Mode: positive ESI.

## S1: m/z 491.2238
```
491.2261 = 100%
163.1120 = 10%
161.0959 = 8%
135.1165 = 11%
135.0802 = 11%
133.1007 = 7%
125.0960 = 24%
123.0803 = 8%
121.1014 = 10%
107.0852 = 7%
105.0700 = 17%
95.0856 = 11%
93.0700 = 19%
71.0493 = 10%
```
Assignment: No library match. Ranked ion formulas (unconfirmed): C21H35N2O11+, score 0.22. Low-mass fragments fit 163.1120 C11H15O+, 135.1165 C10H15+, 135.0802 C9H11O+, 133.1007 C10H13+, 125.0960 C8H13O+, 123.0803 C8H11O+, 121.1014 C9H13+, 107.0852 C8H11+, 105.0700 C8H9+, 95.0856 C7H11+, 93.0700 C7H9+, 71.0493 C4H7O+. Retention time: 4.9 min.

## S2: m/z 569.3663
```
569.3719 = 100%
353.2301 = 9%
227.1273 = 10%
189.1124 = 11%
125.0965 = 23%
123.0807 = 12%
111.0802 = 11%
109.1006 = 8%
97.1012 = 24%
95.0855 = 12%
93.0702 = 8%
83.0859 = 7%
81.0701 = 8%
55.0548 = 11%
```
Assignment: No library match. Ranked ion formulas (unconfirmed): C31H53O9+, score 0.35; C29H54NaO9+, score 0.08. Low-mass fragments fit 125.0965 C8H13O+, 123.0807 C8H11O+, 111.0802 C7H11O+, 109.1006 C8H13+, 97.1012 C7H13+, 95.0855 C7H11+, 93.0702 C7H9+, 83.0859 C6H11+, 81.0701 C6H9+, 55.0548 C4H7+. Retention time: 5.0 min.

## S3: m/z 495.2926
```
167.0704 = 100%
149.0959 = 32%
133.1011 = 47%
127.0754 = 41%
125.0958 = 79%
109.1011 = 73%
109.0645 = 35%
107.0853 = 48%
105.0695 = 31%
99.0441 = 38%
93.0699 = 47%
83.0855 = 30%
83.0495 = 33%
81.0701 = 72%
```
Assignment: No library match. Ranked ion formulas (unconfirmed): C27H43O8+, score 0.26. Low-mass fragments fit 167.0704 C9H11O3+, 149.0959 C10H13O+, 133.1011 C10H13+, 127.0754 C7H11O2+, 125.0958 C8H13O+, 109.1011 C8H13+, 109.0645 C7H9O+, 107.0853 C8H11+, 105.0695 C8H9+, 99.0441 C5H7O2+, 93.0699 C7H9+, 83.0855 C6H11+, 83.0495 C5H7O+, 81.0701 C6H9+. Retention time: 5.1 min.

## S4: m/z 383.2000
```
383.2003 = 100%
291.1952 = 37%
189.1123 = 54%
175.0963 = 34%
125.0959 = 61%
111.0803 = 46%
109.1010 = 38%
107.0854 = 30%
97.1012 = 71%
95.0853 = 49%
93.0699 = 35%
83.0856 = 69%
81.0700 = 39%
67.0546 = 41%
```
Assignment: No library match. Ranked ion formulas (unconfirmed): C19H31N2O4S+, score 0.17. Low-mass fragments fit 125.0959 C8H13O+, 111.0803 C7H11O+, 109.1010 C8H13+, 107.0854 C8H11+, 97.1012 C7H13+, 95.0853 C7H11+, 93.0699 C7H9+, 83.0856 C6H11+, 81.0700 C6H9+, 67.0546 C5H7+. Retention time: 5.2 min.

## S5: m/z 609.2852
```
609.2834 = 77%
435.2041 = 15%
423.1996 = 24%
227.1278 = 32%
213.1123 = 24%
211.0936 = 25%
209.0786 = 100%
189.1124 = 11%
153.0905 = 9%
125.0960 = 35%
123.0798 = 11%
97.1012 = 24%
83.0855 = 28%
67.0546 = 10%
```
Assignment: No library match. No confident formula. Low-mass fragments fit 125.0960 C8H13O+, 97.1012 C7H13+, 83.0855 C6H11+, 67.0546 C5H7+. Retention time: 5.3 min.

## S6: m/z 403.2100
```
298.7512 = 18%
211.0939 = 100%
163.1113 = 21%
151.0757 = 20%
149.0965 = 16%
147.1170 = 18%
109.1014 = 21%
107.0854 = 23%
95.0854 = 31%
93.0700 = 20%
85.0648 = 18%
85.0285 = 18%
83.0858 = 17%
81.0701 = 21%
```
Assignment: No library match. No confident formula. Low-mass fragments fit 163.1113 C11H15O+, 151.0757 C9H11O2+, 149.0965 C10H13O+, 147.1170 C11H15+, 109.1014 C8H13+, 107.0854 C8H11+, 95.0854 C7H11+, 93.0700 C7H9+, 85.0648 C5H9O+, 85.0285 C4H5O2+, 83.0858 C6H11+, 81.0701 C6H9+. Retention time: 5.5 min.

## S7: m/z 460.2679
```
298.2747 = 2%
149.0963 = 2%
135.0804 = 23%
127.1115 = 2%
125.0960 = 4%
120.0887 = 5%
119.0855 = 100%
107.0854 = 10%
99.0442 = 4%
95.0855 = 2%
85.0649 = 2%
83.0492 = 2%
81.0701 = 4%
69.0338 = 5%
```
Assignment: Best ion formula, uncertain: C27H34N5O2+. A better scan would help confirm this. Retention time: 5.6 min.
Peak formulas, by exact mass: 135.0804 C9H11O+; 119.0855 C9H11+; 107.0854 C8H11+; 69.0338 C4H5O+

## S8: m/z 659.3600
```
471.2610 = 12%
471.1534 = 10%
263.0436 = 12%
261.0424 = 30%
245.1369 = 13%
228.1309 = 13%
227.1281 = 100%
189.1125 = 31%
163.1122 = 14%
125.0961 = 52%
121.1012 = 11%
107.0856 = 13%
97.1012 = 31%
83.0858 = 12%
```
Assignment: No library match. No confident formula. Low-mass fragments fit 163.1122 C11H15O+, 125.0961 C8H13O+, 121.1012 C9H13+, 107.0856 C8H11+, 97.1012 C7H13+, 83.0858 C6H11+. Retention time: 5.6 min.

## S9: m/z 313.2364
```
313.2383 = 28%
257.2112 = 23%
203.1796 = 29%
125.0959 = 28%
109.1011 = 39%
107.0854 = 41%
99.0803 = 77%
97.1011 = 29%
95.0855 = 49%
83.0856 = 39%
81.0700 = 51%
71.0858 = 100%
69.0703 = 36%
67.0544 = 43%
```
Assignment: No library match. No confident formula. Low-mass fragments fit 125.0959 C8H13O+, 109.1011 C8H13+, 107.0854 C8H11+, 99.0803 C6H11O+, 97.1011 C7H13+, 95.0855 C7H11+, 83.0856 C6H11+, 81.0700 C6H9+, 71.0858 C5H11+, 69.0703 C5H9+, 67.0544 C5H7+. Retention time: 5.6 min.

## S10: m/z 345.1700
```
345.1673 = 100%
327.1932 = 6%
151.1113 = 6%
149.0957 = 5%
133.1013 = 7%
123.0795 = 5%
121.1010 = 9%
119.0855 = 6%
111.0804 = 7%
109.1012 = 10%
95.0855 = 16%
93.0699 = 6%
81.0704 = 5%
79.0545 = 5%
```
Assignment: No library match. Ranked ion formulas (unconfirmed): C20H25O5+, score 0.17; C21H21N4O+, score 0.15. Low-mass fragments fit 151.1113 C10H15O+, 149.0957 C10H13O+, 133.1013 C10H13+, 121.1010 C9H13+, 119.0855 C9H11+, 111.0804 C7H11O+, 109.1012 C8H13+, 95.0855 C7H11+, 93.0699 C7H9+, 81.0704 C6H9+, 79.0545 C6H7+. Retention time: 5.7 min.

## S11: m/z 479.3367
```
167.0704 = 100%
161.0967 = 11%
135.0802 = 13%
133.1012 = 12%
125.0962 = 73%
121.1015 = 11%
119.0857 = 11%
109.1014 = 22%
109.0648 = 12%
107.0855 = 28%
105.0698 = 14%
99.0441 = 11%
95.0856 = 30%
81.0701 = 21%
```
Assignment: Best ion formula, uncertain: C28H47O6+. Retention time: 5.7 min.
Peak formulas, by exact mass: 167.0704 C9H11O3+; 161.0967 C11H13O+; 135.0802 C9H11O+; 133.1012 C10H13+; 125.0962 C8H13O+; 121.1015 C9H13+; 119.0857 C9H11+; 109.1014 C8H13+; 109.0648 C7H9O+; 107.0855 C8H11+; 105.0698 C8H9+; 99.0441 C5H7O2+; 95.0856 C7H11+; 81.0701 C6H9+

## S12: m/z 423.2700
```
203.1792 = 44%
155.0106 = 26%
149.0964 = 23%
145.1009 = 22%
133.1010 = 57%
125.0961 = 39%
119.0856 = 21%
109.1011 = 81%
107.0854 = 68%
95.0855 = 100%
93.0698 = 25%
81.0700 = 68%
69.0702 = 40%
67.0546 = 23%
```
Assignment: Best ion formula, uncertain: C20H41NO6P+. What was isolated is the M+1 isotope of that ion. Retention time: 5.7 min.

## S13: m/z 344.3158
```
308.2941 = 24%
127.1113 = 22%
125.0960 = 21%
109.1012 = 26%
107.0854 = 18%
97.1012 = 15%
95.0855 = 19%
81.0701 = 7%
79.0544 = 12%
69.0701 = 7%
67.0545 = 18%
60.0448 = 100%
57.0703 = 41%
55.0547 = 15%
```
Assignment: A weak lead: Cer 20:0;O2, C20H41NO3, [M+H]+. Retention time: 5.7 min.
Peak formulas, by exact mass: 308.2941 C20H38NO+ (loss of 2 H2O); 127.1113 C8H15O+; 125.0960 C8H13O+; 109.1012 C8H13+; 107.0854 C8H11+; 97.1012 C7H13+; 95.0855 C7H11+; 81.0701 C6H9+; 79.0544 C6H7+; 69.0701 C5H9+; 67.0545 C5H7+; 60.0448 C2H6NO+; 57.0703 C4H9+; 55.0547 C4H7+

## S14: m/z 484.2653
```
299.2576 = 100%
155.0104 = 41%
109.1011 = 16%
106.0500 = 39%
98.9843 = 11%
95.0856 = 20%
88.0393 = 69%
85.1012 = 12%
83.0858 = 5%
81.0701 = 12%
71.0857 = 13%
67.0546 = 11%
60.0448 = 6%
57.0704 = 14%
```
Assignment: A weak lead: LPS 15:0, C21H42NO9P, [M+H]+. Retention time: 5.8 min.
Peak formulas, by exact mass: 299.2576 C18H35O3+; 155.0104 C3H8O5P+; 109.1011 C8H13+; 106.0500 C3H8NO3+; 98.9843 H4O4P+; 95.0856 C7H11+; 88.0393 C3H6NO2+; 85.1012 C6H13+; 83.0858 C6H11+; 81.0701 C6H9+; 71.0857 C5H11+; 67.0546 C5H7+; 60.0448 C2H6NO+; 57.0704 C4H9+

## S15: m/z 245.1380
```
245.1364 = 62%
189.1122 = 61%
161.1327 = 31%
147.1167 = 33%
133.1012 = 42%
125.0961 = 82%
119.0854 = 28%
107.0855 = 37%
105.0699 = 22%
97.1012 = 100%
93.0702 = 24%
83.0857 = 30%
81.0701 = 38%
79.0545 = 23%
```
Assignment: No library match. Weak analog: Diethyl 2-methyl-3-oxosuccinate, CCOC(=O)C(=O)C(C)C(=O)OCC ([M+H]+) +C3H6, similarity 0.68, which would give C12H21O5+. Ranked ion formulas (unconfirmed): C12H21O5+, score 0.89. If right, neutral C12H20O5, [M+H]+. Assuming C12H21O5+: fragment formulas: 189.1122 C9H17O4+, 147.1167 C11H15+, 133.1012 C10H13+, 125.0961 C8H13O+, 119.0854 C9H11+, 107.0855 C8H11+, 105.0699 C8H9+, 97.1012 C7H13+, 93.0702 C7H9+, 83.0857 C6H11+, 81.0701 C6H9+, 79.0545 C6H7+. Mass differences fit C6H10O5 to 83.0857. Retention time: 6.0 min.

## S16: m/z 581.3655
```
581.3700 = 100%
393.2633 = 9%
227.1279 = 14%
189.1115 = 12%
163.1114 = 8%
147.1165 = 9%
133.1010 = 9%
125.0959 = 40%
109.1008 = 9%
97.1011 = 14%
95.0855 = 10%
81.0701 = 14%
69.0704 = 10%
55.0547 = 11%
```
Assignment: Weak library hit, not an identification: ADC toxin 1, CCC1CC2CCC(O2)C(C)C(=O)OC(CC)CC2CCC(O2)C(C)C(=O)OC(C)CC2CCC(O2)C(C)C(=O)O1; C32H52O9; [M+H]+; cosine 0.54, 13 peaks. Ranked ion formulas (unconfirmed): C32H53O9+, score 0.24; C30H54NaO9+, score 0.18. Low-mass fragments fit 163.1114 C11H15O+, 147.1165 C11H15+, 133.1010 C10H13+, 125.0959 C8H13O+, 109.1008 C8H13+, 97.1011 C7H13+, 95.0855 C7H11+, 81.0701 C6H9+, 69.0704 C5H9+, 55.0547 C4H7+. Retention time: 6.1 min.

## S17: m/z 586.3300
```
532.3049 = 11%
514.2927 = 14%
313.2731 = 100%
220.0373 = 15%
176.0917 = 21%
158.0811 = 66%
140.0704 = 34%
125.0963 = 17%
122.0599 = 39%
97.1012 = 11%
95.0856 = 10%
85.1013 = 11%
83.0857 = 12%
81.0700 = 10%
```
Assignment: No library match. Ranked ion formulas (unconfirmed): C32H48N3O5S+, score 0.34. Low-mass fragments fit 158.0811 C7H12NO3+, 140.0704 C7H10NO2+, 125.0963 C8H13O+, 122.0599 C7H8NO+, 97.1012 C7H13+, 95.0856 C7H11+, 85.1013 C6H13+, 83.0857 C6H11+, 81.0700 C6H9+. Retention time: 6.1 min.

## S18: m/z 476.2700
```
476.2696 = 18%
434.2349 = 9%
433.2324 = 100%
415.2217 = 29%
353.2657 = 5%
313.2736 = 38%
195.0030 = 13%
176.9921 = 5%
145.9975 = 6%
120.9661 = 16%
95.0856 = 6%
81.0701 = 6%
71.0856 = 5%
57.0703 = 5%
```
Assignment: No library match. No confident formula. Low-mass fragments fit 95.0856 C7H11+, 81.0701 C6H9+. Retention time: 6.1 min.

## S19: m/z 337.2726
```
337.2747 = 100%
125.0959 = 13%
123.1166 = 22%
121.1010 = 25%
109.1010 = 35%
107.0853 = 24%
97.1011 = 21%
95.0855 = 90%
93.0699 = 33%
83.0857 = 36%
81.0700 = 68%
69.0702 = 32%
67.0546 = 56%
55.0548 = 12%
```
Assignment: A weak lead: MG 18:2, C21H38O4, [M+H-H2O]+. Retention time: 6.2 min.
Peak formulas, by exact mass: 337.2747 precursor; 125.0959 C8H13O+; 123.1166 C9H15+; 121.1010 C9H13+; 109.1010 C8H13+; 107.0853 C8H11+; 97.1011 C7H13+; 95.0855 C7H11+; 93.0699 C7H9+; 83.0857 C6H11+; 81.0700 C6H9+; 69.0702 C5H9+; 67.0546 C5H7+; 55.0548 C4H7+

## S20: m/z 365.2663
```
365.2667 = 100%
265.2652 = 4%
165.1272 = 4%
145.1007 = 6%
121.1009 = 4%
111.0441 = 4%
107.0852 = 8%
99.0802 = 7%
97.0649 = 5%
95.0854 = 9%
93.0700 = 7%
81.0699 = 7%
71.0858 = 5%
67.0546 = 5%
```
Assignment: Best ion formula, uncertain: C22H37O4+. A better scan would help confirm this. Retention time: 6.3 min.
Peak formulas, by exact mass: 365.2667 precursor; 165.1272 C11H17O+; 145.1007 C11H13+; 121.1009 C9H13+; 111.0441 C6H7O2+; 107.0852 C8H11+; 99.0802 C6H11O+; 97.0649 C6H9O+; 95.0854 C7H11+; 93.0700 C7H9+; 81.0699 C6H9+; 71.0858 C5H11+; 67.0546 C5H7+

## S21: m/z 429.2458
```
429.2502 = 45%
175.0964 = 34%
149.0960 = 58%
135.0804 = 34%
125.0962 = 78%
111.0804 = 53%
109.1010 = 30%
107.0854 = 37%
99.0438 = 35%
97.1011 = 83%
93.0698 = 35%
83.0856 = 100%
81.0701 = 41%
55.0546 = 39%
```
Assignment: Best ion formula, uncertain: C22H37O8+. A better scan would help confirm this. Retention time: 6.3 min.
Peak formulas, by exact mass: 429.2502 precursor; 175.0964 C8H15O4+; 149.0960 C10H13O+; 135.0804 C9H11O+; 125.0962 C8H13O+; 111.0804 C7H11O+; 109.1010 C8H13+; 107.0854 C8H11+; 99.0438 C5H7O2+; 97.1011 C7H13+; 93.0698 C7H9+; 83.0856 C6H11+; 81.0701 C6H9+; 55.0546 C4H7+

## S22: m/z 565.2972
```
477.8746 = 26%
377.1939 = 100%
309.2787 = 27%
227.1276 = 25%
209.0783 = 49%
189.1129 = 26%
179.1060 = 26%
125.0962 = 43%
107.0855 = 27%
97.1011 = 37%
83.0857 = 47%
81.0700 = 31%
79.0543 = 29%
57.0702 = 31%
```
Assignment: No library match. No confident formula. Low-mass fragments fit 125.0962 C8H13O+, 107.0855 C8H11+, 97.1011 C7H13+, 83.0857 C6H11+, 81.0700 C6H9+, 79.0543 C6H7+, 57.0702 C4H9+. Retention time: 6.5 min.

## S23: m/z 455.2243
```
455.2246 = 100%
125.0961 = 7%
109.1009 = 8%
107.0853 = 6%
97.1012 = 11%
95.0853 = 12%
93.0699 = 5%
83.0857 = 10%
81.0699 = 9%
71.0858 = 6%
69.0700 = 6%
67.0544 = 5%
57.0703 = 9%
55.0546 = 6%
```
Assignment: Best ion formula, uncertain: C21H36NaO9+. This ion alone may not settle the call. Retention time: 6.6 min.
Peak formulas, by exact mass: 455.2246 precursor; 125.0961 C8H13O+; 109.1009 C8H13+; 107.0853 C8H11+; 97.1012 C7H13+; 95.0853 C7H11+; 93.0699 C7H9+; 83.0857 C6H11+; 81.0699 C6H9+; 71.0858 C5H11+; 69.0700 C5H9+; 67.0544 C5H7+; 57.0703 C4H9+; 55.0546 C4H7+

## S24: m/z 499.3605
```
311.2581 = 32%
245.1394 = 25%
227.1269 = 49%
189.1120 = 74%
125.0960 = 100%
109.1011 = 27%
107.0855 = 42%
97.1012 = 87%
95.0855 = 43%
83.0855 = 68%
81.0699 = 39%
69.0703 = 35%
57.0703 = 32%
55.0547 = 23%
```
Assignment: Best ion formula, uncertain: C28H51O7+. Retention time: 6.7 min.
Peak formulas, by exact mass: 311.2581 C19H35O3+; 227.1269 C12H19O4+; 189.1120 C9H17O4+; 125.0960 C8H13O+; 109.1011 C8H13+; 107.0855 C8H11+; 97.1012 C7H13+; 95.0855 C7H11+; 83.0855 C6H11+; 81.0699 C6H9+; 69.0703 C5H9+; 57.0703 C4H9+; 55.0547 C4H7+

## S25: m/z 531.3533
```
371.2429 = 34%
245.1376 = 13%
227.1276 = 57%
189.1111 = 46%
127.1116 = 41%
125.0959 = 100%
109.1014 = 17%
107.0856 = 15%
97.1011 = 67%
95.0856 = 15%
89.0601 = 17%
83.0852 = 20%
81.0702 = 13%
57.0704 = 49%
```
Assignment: Best ion formula, uncertain: C28H51O9+. Retention time: 6.7 min.
Peak formulas, by exact mass: 371.2429 C20H35O6+; 245.1376 C12H21O5+; 227.1276 C12H19O4+; 189.1111 C9H17O4+; 127.1116 C8H15O+; 125.0959 C8H13O+; 109.1014 C8H13+; 107.0856 C8H11+; 97.1011 C7H13+; 95.0856 C7H11+; 89.0601 C4H9O2+; 83.0852 C6H11+; 81.0702 C6H9+; 57.0704 C4H9+

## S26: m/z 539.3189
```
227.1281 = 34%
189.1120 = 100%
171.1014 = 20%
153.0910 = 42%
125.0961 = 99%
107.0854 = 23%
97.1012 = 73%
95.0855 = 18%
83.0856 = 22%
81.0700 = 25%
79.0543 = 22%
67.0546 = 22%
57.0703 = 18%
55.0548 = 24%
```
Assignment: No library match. No confident formula. Low-mass fragments fit 171.1014 C9H15O3+, 125.0961 C8H13O+, 107.0854 C8H11+, 97.1012 C7H13+, 95.0855 C7H11+, 83.0856 C6H11+, 81.0700 C6H9+, 79.0543 C6H7+, 67.0546 C5H7+, 57.0703 C4H9+, 55.0548 C4H7+. Retention time: 6.8 min.

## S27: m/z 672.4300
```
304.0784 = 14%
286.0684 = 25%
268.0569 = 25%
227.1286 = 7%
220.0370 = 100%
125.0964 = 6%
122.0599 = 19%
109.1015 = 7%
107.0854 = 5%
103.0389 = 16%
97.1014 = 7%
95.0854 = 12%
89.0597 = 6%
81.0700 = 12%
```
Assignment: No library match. No confident formula. Low-mass fragments fit 125.0964 C8H13O+, 122.0599 C7H8NO+, 109.1015 C8H13+, 107.0854 C8H11+, 103.0389 C4H7O3+, 97.1014 C7H13+, 95.0854 C7H11+, 89.0597 C4H9O2+, 81.0700 C6H9+. Retention time: 7.0 min.

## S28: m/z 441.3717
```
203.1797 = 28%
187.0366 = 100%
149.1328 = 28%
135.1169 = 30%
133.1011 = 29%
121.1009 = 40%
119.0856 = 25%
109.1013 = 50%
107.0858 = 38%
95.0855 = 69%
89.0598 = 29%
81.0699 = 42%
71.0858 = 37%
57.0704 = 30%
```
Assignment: C30H49O2+; most likely C30H48O2 as [M+H]+. No structure assigned. Retention time: 7.1 min.
Peak formulas, by exact mass: 203.1797 C15H23+; 149.1328 C11H17+; 135.1169 C10H15+; 133.1011 C10H13+; 121.1009 C9H13+; 119.0856 C9H11+; 109.1013 C8H13+; 107.0858 C8H11+; 95.0855 C7H11+; 81.0699 C6H9+; 71.0858 C5H11+; 57.0704 C4H9+

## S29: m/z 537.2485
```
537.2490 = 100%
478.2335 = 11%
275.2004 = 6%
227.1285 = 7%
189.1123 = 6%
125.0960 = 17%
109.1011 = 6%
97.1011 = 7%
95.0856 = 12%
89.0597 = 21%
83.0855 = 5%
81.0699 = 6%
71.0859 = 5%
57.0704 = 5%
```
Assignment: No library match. Ranked ion formulas (unconfirmed): C31H37O8+, score 0.44. Low-mass fragments fit 125.0960 C8H13O+, 109.1011 C8H13+, 97.1011 C7H13+, 95.0856 C7H11+, 89.0597 C4H9O2+, 83.0855 C6H11+, 81.0699 C6H9+, 71.0859 C5H11+, 57.0704 C4H9+. Retention time: 7.1 min.

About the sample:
Sample origin: Homo sapiens
Instrument: Q Exactive
Extract: ethanol-water (9:1)
Time: visit 2
Material: stool
Treatment: sleep restriction/sleep loss
Method: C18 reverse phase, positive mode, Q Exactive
Data set: ONR Primary - Stool
Keywords: metabolomics, GNPS, Humans, Sleep
